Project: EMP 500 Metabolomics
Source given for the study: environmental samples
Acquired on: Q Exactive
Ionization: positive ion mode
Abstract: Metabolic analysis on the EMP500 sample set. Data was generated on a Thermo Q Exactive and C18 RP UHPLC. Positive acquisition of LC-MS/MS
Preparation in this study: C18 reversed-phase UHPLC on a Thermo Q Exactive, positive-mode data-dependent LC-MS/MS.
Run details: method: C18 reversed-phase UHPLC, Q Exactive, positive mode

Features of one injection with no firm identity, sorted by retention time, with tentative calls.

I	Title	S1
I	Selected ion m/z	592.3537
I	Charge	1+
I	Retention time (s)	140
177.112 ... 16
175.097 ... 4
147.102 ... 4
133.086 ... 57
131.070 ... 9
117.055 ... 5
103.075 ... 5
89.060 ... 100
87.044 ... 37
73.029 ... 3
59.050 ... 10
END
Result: Likely formula C25H50O14 ([M+NH4]+, ion C25H54NO14+). Estimated probability 0.84.
Peak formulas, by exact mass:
177.112 C8H17O4+
175.097 C8H15O4+
147.102 C7H15O3+
133.086 C6H13O3+
131.070 C6H11O3+
117.055 C5H9O3+
103.075 C5H11O2+
89.060 C4H9O2+
87.044 C4H7O2+
59.050 C3H7O+
Chance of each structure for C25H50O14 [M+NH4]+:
O=C(O)CCOCCOCCOCCOCCOCCOCCOCCOCCOCCOCCOCCO (13%)
O=COCCOCCOCCOCCOCCOCCOCCOCCOCCOCCOCCOCCO (in silico) (12%)
COC(=O)COCCOCCOCCOCCOCCOCCOCCOCCOCCOCCOCCO (9%)
something else (66%)

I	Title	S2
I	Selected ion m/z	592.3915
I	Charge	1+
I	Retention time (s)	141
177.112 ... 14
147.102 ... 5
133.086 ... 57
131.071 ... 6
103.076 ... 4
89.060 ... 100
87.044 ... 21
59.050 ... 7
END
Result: Likely formula C26H54O13 ([M+NH4]+, ion C26H58NO13+). Likely class: Organooxygen compounds. Estimated probability 0.76.
Peak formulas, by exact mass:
177.112 C8H17O4+
147.102 C7H15O3+
133.086 C6H13O3+
131.071 C6H11O3+
89.060 C4H9O2+
87.044 C4H7O2+
59.050 C3H7O+
Chance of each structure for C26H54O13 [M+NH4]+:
CCOCCOCCOCCOCCOCCOCCOCCOCCOCCOCCOCCOCCO (43%)
OCCOCCOCCOCCOCCOCCCCOCCOCCOCCOCCOCCOCCO (5%)
something else (52%)

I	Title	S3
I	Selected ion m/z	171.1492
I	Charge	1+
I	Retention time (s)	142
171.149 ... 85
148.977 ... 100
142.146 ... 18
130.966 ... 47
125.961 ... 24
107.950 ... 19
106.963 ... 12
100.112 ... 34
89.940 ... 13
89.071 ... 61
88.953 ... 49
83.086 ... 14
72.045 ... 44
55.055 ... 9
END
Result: Likely formula C9H18N2O ([M+H]+, ion C9H19N2O+). Some main peaks are unassigned, so the spectrum may be mixed.

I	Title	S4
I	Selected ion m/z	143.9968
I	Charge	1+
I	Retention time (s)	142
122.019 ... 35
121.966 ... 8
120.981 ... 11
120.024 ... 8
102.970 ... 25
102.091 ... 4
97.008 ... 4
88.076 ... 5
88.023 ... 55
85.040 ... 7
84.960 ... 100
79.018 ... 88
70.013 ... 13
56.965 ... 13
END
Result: Low-mass fragments fit 79.018 C5H3O+. No formula scored well. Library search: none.

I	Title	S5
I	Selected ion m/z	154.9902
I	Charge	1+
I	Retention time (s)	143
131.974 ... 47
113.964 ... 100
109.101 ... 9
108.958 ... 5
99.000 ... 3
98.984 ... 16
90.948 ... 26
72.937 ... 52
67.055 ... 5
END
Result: Likely inorganic or metal-containing ion. Estimated probability 0.80.

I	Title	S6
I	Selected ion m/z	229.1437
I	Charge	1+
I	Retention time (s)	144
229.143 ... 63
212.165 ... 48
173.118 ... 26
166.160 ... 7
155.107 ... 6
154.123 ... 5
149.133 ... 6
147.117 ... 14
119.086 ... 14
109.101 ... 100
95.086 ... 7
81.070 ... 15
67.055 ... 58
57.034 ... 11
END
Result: Likely formula C12H20O4 ([M+H]+, ion C12H21O4+). Estimated probability 0.80.
Peak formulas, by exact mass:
229.143 precursor
173.118 C9H17O3+
155.107 C9H15O2+
149.133 C11H17+
147.117 C11H15+
119.086 C9H11+
109.101 C8H13+
95.086 C7H11+
81.070 C6H9+
67.055 C5H7+
57.034 C3H5O+

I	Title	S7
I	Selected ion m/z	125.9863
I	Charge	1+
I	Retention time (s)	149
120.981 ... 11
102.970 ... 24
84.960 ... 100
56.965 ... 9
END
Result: Reads as calcium adduct ion (CaC3H4NO2+). Estimated probability 0.65.

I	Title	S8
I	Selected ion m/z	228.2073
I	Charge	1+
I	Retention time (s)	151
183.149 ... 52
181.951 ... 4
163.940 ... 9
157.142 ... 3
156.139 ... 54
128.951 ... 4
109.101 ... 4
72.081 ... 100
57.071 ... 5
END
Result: Best ion formula, uncertain: C12H26N3O+. Estimated probability 0.58.
Peak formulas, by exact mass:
183.149 C10H19N2O+
156.139 C9H18NO+
72.081 C4H10N+
57.071 C4H9+

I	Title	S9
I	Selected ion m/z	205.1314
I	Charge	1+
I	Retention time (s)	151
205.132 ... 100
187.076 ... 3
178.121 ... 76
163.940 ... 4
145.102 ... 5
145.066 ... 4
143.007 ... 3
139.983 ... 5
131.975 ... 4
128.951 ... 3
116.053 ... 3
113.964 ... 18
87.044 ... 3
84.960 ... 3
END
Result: Composition C10H18N2NaO+; not identified further. A better scan would help confirm this. Estimated probability 0.93.
Peak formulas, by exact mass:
205.132 precursor
178.121 C9H17NNaO+

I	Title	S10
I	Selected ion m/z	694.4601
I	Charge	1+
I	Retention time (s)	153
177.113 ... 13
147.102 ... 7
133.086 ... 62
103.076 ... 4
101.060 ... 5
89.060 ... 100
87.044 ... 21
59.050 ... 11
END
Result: Likely formula C31H64O15 ([M+NH4]+, ion C31H68NO15+). Likely class: Organooxygen compounds. Estimated probability 0.85.
Peak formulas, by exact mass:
177.113 C8H17O4+
147.102 C7H15O3+
133.086 C6H13O3+
103.076 C5H11O2+
101.060 C5H9O2+
89.060 C4H9O2+
87.044 C4H7O2+
59.050 C3H7O+

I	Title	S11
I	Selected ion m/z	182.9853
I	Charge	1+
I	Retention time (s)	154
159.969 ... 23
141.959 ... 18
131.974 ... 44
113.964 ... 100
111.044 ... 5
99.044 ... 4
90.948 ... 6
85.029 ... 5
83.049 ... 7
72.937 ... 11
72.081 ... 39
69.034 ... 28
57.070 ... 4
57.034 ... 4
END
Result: Reads as iron adduct ion (FeC5H7N2O2+). Estimated probability 0.82.

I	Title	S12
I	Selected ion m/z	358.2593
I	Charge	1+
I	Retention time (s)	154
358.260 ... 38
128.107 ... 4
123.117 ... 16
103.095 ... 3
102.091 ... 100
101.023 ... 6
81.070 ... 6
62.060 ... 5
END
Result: Best ion formula, uncertain: C19H36NO5+. Estimated probability 0.61.
Peak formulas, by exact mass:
358.260 precursor
128.107 C7H14NO+
123.117 C9H15+
102.091 C5H12NO+
101.023 C4H5O3+
81.070 C6H9+
62.060 C2H8NO+
Chance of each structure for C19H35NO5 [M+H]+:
CCCCOC(=O)CCC(=O)OC1CC(C)(C)N(CCO)C(C)(C)C1 (in silico) (12%)
something else (88%)

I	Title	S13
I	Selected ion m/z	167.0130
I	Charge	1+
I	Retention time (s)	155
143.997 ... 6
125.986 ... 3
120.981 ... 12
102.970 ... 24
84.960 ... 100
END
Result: Likely inorganic or metal-containing ion. Estimated probability 0.80.

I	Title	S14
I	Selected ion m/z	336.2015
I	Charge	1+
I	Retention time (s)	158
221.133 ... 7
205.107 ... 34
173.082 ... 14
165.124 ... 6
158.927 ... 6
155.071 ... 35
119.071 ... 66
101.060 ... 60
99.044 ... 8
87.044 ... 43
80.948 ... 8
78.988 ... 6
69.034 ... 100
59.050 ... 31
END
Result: Likely formula C15H26O7 ([M+NH4]+, ion C15H30NO7+). Estimated probability 0.87.
Peak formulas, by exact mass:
205.107 C9H17O5+
173.082 C8H13O4+
155.071 C8H11O3+
119.071 C5H11O3+
101.060 C5H9O2+
99.044 C5H7O2+
87.044 C4H7O2+
69.034 C4H5O+
59.050 C3H7O+

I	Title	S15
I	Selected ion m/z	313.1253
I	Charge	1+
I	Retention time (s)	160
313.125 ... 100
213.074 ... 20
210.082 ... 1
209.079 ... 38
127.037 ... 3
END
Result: [M+Na]+ of C13H22O7; best candidate, uncertain: COC(=O)CC(C)OC(=O)CC(C)OC(=O)CC(C)O. Estimated probability 0.61.
Peak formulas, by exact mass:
313.125 precursor
213.074 C8H14NaO5+
209.079 C9H14NaO4+
127.037 C4H8NaO3+
Chance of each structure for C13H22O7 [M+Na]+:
COC(=O)CC(C)OC(=O)CC(C)OC(=O)CC(C)O (61%)
something else (39%)

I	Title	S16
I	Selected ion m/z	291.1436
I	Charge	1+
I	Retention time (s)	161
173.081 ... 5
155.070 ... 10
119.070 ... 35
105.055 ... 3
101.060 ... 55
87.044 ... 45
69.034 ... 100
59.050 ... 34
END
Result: [M+H]+ of C13H22O7; best candidate, uncertain: COC(=O)CC(C)OC(=O)CC(C)OC(=O)CC(C)O. Likely class: Carboxylic acids and derivatives. Estimated probability 0.54.
Peak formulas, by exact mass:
173.081 C8H13O4+
155.070 C8H11O3+
119.070 C5H11O3+
101.060 C5H9O2+
87.044 C4H7O2+
69.034 C4H5O+
59.050 C3H7O+
Chance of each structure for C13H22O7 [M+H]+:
COC(=O)CC(C)OC(=O)CC(C)OC(=O)CC(C)O (54%)
3-[3-(4-hydroxybutanoyloxy)pentanoyloxy]butanoic acid, CCC(CC(=O)OC(C)CC(=O)O)OC(=O)CCCO (4%)
something else (42%)

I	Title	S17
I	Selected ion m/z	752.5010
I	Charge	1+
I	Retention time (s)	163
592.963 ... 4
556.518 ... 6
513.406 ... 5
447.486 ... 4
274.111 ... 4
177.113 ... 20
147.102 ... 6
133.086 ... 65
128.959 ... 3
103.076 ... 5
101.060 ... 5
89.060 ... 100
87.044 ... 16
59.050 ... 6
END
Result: Likely formula C34H70O16 ([M+NH4]+, ion C34H74NO16+). Estimated probability 0.82.
Peak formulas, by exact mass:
177.113 C8H17O4+
147.102 C7H15O3+
133.086 C6H13O3+
103.076 C5H11O2+
101.060 C5H9O2+
89.060 C4H9O2+
87.044 C4H7O2+
59.050 C3H7O+

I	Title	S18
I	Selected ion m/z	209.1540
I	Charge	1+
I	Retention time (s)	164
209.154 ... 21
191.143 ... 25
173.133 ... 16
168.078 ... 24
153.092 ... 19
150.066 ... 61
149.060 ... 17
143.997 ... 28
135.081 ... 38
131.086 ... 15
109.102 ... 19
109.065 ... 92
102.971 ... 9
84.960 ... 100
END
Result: Likely formula C13H20O2 ([M+H]+, ion C13H21O2+).

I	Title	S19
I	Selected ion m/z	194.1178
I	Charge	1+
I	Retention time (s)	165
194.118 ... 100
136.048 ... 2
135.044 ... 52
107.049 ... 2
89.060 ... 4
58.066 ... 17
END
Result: Likely formula C11H16NO2 ([M]+, ion C11H16NO2+). Estimated probability 0.88.
Peak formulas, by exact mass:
194.118 precursor
135.044 C8H7O2+
107.049 C7H7O+
58.066 C3H8N+
Chance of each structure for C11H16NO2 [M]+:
(4-carboxyphenyl)methyl-trimethylazanium, C[N+](C)(C)Cc1ccc(C(=O)O)cc1 (57%)
(3-carboxyphenyl)methyl-trimethylazanium, C[N+](C)(C)Cc1cccc(C(=O)O)c1 (6%)
something else (37%)

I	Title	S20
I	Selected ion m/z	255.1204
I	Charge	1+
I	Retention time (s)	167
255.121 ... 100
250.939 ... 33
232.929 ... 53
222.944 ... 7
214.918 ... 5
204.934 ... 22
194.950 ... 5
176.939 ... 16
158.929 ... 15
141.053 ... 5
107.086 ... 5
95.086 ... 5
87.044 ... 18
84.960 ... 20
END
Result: Likely inorganic or metal-containing ion. Estimated probability 0.80.

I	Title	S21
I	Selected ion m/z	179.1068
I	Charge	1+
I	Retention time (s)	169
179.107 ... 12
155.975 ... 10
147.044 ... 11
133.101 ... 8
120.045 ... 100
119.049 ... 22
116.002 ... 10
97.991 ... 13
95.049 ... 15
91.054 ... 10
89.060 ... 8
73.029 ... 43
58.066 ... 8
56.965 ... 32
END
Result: Composition C11H15O2+; not identified further.

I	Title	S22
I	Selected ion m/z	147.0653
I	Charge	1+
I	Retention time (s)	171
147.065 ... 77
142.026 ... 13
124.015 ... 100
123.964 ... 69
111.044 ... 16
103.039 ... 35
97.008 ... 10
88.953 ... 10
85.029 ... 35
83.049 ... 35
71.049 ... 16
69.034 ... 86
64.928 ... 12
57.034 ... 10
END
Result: Composition C6H11O4+; not identified further. Estimated probability 1.00.
Peak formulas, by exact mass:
147.065 precursor
111.044 C6H7O2+
103.039 C4H7O3+
85.029 C4H5O2+
83.049 C5H7O+
71.049 C4H7O+
69.034 C4H5O+
57.034 C3H5O+
Chance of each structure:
Isosorbide, OC1COC2C(O)COC12 as [M+H]+ (21%)
1,5-anhydro-glucitol, OCC1OCC(O)C(O)C1O as [M+H-H2O]+ (8%)
Arabino-2-deoxyhexose, OCC1OC(O)CC(O)C1O as [M+H-H2O]+ (7%)
2-[(1R)-1,2-dihydroxyethyl]oxolane-3,4-diol, OCC(O)C1OCC(O)C1O as [M+H-H2O]+ (5%)
5-[(1R)-1,2-dihydroxyethyl]oxolane-2,4-diol, OCC(O)C1OC(O)CC1O as [M+H-H2O]+ (3%)
something else (56%)

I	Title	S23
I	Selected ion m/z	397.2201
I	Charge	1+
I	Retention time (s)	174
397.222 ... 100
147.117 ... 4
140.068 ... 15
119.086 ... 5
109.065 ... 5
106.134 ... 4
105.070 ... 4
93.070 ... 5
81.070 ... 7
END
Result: Best ion formula, uncertain: C19H34NaO7+. Another ion of the same compound would help confirm this. Estimated probability 0.69.
Peak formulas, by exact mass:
397.222 precursor
147.117 C11H15+
119.086 C9H11+
109.065 C7H9O+
105.070 C8H9+
93.070 C7H9+
81.070 C6H9+

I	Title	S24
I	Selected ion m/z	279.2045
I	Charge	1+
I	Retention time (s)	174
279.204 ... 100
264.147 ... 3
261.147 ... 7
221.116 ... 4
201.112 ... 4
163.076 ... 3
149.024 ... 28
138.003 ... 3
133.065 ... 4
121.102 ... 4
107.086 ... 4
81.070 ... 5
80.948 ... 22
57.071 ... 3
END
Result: Low-mass fragments fit 81.070 C6H9+, 57.071 C4H9+. No formula scored well. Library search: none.

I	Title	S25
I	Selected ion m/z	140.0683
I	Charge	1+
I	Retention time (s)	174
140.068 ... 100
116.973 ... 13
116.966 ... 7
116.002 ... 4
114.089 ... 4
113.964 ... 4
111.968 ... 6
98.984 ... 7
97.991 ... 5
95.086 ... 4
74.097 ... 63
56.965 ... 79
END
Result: Best ion formula, uncertain: C5H11NNaO2+. This spectrum alone may not be enough to confirm it. Some main peaks are unassigned, so the spectrum may be mixed.

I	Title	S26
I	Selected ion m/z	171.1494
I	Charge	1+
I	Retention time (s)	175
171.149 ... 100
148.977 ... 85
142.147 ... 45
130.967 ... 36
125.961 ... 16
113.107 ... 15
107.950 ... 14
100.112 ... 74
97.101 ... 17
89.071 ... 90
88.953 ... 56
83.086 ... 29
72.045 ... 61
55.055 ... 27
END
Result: Likely formula C9H18N2O ([M+H]+, ion C9H19N2O+). Estimated probability 0.89.
Peak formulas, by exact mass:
171.149 precursor
113.107 C6H13N2+
100.112 C6H14N+
97.101 C7H13+
89.071 C3H9N2O+
83.086 C6H11+
72.045 C3H6NO+
55.055 C4H7+
Chance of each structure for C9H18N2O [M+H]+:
3-Cyclohexyl-1,1-dimethylurea, CN(C)C(=O)NC1CCCCC1 (32%)
1-Cyclohexyl-3-ethylurea, CCNC(=O)NC1CCCCC1 (4%)
something else (64%)

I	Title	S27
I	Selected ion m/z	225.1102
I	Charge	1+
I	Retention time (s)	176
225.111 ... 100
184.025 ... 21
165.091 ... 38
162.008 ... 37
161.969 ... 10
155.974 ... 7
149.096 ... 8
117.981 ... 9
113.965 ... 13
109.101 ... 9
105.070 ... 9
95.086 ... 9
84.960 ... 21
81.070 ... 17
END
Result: Likely formula C10H18O4 ([M+Na]+, ion C10H18NaO4+). A better scan would help confirm this. Estimated probability 0.75.
Peak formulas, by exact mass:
225.111 precursor
165.091 C10H13O2+
149.096 C10H13O+
109.101 C8H13+
105.070 C8H9+
95.086 C7H11+
81.070 C6H9+

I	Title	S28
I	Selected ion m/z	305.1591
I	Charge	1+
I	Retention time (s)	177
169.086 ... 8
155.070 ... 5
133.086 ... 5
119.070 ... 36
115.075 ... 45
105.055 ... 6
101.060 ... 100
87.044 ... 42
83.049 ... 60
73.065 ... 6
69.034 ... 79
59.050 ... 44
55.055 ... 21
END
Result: Likely formula C14H24O7 ([M+H]+, ion C14H25O7+). Estimated probability 0.82.
Peak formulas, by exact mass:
169.086 C9H13O3+
155.070 C8H11O3+
133.086 C6H13O3+
119.070 C5H11O3+
115.075 C6H11O2+
105.055 C4H9O3+
101.060 C5H9O2+
87.044 C4H7O2+
83.049 C5H7O+
73.065 C4H9O+
69.034 C4H5O+
59.050 C3H7O+
55.055 C4H7+

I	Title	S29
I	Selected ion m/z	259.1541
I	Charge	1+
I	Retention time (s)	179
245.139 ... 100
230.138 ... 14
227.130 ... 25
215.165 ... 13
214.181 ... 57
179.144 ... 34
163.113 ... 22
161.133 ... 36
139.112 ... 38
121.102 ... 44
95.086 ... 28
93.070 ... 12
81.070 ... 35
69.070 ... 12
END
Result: Best ion formula, uncertain: C13H23O5+. Estimated probability 0.64.
Peak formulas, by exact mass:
245.139 C12H21O5+
215.165 C12H23O3+
179.144 C12H19O+
163.113 C11H15O+
161.133 C12H17+
139.112 C9H15O+
121.102 C9H13+
95.086 C7H11+
93.070 C7H9+
81.070 C6H9+
69.070 C5H9+
